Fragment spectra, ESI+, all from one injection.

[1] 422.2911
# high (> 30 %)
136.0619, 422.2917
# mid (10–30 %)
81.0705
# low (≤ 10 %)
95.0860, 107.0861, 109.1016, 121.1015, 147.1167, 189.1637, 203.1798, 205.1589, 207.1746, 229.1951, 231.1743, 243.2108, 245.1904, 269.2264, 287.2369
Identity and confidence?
Candidate ion formulas, none certain: C25H36N5O+, score 0.54. Assuming C25H36N5O+: assigned ions: 269.2264 C20H29+, 243.2108 C18H27+, 231.1743 C16H23O+, 229.1951 C17H25+, 207.1746 C14H23O+, 205.1589 C14H21O+, 203.1798 C15H23+, 136.0619 C5H6N5+, 121.1015 C9H13+, 109.1016 C8H13+, 107.0861 C8H11+, 95.0860 C7H11+, 81.0705 C6H9+. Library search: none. Eluted at 468 s.

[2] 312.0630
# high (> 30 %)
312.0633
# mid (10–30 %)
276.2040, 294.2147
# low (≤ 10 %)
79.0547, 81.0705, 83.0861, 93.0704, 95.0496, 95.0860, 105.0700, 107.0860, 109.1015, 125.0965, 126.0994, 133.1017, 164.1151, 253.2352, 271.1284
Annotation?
Fragments with one fitting formula: 133.1017 C10H13+, 125.0965 C8H13O+, 109.1015 C8H13+, 107.0860 C8H11+, 105.0700 C8H9+, 95.0860 C7H11+, 95.0496 C6H7O+, 93.0704 C7H9+, 83.0861 C6H11+, 81.0705 C6H9+, 79.0547 C6H7+. No confident formula. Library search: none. Eluted at 479 s.

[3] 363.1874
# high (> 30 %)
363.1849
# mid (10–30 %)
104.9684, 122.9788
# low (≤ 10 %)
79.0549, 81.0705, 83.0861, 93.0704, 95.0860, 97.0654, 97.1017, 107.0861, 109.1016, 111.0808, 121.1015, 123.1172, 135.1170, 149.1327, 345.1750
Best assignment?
Fragments with one fitting formula: 149.1327 C11H17+, 135.1170 C10H15+, 123.1172 C9H15+, 121.1015 C9H13+, 111.0808 C7H11O+, 109.1016 C8H13+, 107.0861 C8H11+, 97.1017 C7H13+, 97.0654 C6H9O+, 95.0860 C7H11+, 93.0704 C7H9+, 83.0861 C6H11+, 81.0705 C6H9+, 79.0549 C6H7+. No confident formula. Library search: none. Eluted at 481 s.

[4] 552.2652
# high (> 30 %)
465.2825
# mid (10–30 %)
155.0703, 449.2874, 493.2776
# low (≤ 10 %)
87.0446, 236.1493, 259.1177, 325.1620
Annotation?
Composition C24H42NO13+; not identified further. A better scan would help confirm this. Much of the strong signal is not assigned to this ion. Eluted at 484 s.

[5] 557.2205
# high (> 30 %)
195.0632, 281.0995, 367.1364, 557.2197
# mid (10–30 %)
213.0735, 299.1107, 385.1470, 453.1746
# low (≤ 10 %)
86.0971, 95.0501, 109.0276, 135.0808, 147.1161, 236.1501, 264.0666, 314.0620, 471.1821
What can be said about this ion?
[M+Na]+ of C24H38O13, probably CC(O)CC(=O)OC(C)CC(=O)OC(C)CC(=O)OC(C)CC(=O)OC(C)CC(=O)OC(C)CC(=O)O. Class: Carboxylic acids and derivatives. (p = 0.79). Eluted at 484 s.
Annotated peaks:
- 195.0632 C8H12NaO4+
- 213.0735 C8H14NaO5+
- 281.0995 C12H18NaO6+
- 299.1107 C12H20NaO7+
- 367.1364 C16H24NaO8+
- 385.1470 C16H26NaO9+
- 557.2197 C24H38NaO13+ precursor
Possible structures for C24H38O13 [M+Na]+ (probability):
- CC(O)CC(=O)OC(C)CC(=O)OC(C)CC(=O)OC(C)CC(=O)OC(C)CC(=O)OC(C)CC(=O)O: 0.79
- none of these: 0.21

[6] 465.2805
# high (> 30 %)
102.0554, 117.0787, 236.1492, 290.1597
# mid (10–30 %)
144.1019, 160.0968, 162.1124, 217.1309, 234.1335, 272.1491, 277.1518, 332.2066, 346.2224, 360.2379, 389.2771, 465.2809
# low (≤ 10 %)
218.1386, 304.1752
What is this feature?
Candidate ion formulas, none certain: C21H41N2O9+, score 0.54. If right, neutral C21H40N2O9, [M+H]+. Assuming C21H41N2O9+: fragment formulas: 360.2379 C18H34NO6+, 346.2224 C17H32NO6+, 332.2066 C16H30NO6+, 304.1752 C14H26NO6+, 290.1597 C13H24NO6+, 272.1491 C13H22NO5+, 236.1492 C10H22NO5+, 234.1335 C10H20NO5+, 218.1386 C10H20NO4+, 162.1124 C7H16NO3+, 160.0968 C7H14NO3+, 144.1019 C7H14NO2+, 102.0554 C4H8NO2+. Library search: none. Eluted at 486 s.

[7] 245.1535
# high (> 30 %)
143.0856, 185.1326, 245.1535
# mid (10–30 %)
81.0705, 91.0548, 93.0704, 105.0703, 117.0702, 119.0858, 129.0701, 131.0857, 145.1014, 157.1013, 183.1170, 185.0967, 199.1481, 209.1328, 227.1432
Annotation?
Mass differences fit H2O to 227.1432, 2 H2O to 209.1328, CH2O2 to 199.1481, C2H4O2 to 185.1326. Fragments with one fitting formula: 157.1013 C12H13+, 145.1014 C11H13+, 143.0856 C11H11+, 131.0857 C10H11+, 129.0701 C10H9+, 119.0858 C9H11+, 117.0702 C9H9+, 105.0703 C8H9+, 93.0704 C7H9+, 91.0548 C7H7+, 81.0705 C6H9+. No confident formula. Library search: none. Eluted at 489 s.

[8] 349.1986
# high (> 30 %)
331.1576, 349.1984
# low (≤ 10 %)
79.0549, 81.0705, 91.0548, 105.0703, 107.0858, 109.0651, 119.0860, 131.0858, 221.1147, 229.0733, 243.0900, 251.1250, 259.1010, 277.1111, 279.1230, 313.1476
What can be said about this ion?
Ion formula probably C18H30NaO5+. Eluted at 493 s.

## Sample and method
Source given for the study: environmental samples
Acquired on: Q Exactive
Preparation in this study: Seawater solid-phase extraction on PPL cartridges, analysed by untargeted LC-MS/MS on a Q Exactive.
Extract: PPL solid-phase extraction
Material: coastal sea water DOM
Study: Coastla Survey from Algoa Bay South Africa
